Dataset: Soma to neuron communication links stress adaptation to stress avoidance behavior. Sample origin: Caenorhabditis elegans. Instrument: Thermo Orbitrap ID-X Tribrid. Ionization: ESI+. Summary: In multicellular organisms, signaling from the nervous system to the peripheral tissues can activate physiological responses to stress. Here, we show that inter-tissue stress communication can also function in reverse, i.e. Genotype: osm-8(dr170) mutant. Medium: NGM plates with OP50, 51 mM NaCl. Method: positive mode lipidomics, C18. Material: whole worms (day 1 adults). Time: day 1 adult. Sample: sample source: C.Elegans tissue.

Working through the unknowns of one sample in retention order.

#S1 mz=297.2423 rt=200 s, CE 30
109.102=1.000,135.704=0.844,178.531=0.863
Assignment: Composition C18H33O3+; not identified further. A better scan would help confirm this. Some main peaks are unassigned, so the spectrum may be mixed.

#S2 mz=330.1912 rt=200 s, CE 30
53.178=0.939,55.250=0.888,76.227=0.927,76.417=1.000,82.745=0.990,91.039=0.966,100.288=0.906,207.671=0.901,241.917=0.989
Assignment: Best ion formula, uncertain: C16H28NO6+. A better scan would help confirm this. Some main peaks are unassigned, so the spectrum may be mixed. The spectrum may be mixed.

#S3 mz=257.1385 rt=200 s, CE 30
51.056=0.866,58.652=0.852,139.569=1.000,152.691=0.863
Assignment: Composition C13H21O5+; not identified further. Another ion of the same compound would help confirm this. Some main peaks are unassigned, so the spectrum may be mixed.

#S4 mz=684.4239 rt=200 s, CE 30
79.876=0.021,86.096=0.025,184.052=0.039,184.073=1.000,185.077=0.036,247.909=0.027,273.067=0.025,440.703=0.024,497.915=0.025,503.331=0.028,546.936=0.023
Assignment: Tentative formulas, best first: C36H63NO9P+ 0.45. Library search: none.

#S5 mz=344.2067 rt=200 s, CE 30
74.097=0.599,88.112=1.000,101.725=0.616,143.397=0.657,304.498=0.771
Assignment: Best ion formula, uncertain: C17H30NO6+. A better scan would help confirm this. Some main peaks are unassigned, so the spectrum may be mixed. The spectrum may be mixed.

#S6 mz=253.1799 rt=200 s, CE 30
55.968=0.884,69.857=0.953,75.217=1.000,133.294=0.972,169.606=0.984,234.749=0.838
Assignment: Composition C15H25O3+; not identified further. A better scan would help confirm this. Some main peaks are unassigned, so the spectrum may be mixed. The spectrum may be mixed.

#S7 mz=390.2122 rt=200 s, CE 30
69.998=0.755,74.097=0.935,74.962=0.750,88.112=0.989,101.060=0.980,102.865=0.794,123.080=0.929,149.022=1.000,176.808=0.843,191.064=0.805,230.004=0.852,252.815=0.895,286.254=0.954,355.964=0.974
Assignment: Best ion formula, uncertain: C18H32NO8+. A better scan would help confirm this. Some main peaks are unassigned, so the spectrum may be mixed. The spectrum may be mixed.

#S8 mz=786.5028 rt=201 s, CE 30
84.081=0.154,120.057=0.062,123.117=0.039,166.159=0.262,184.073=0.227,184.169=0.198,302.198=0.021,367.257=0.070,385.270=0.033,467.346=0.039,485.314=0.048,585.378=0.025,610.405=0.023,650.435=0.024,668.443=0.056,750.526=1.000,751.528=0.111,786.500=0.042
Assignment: Precursor loses HCl to 750.526. Fragments with one fitting formula: 166.159 C11H20N+, 84.081 C5H10N+. Often a marker: 84.081 (lysine or pipecolate immonium); isomers are possible. Formula: undetermined. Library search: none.
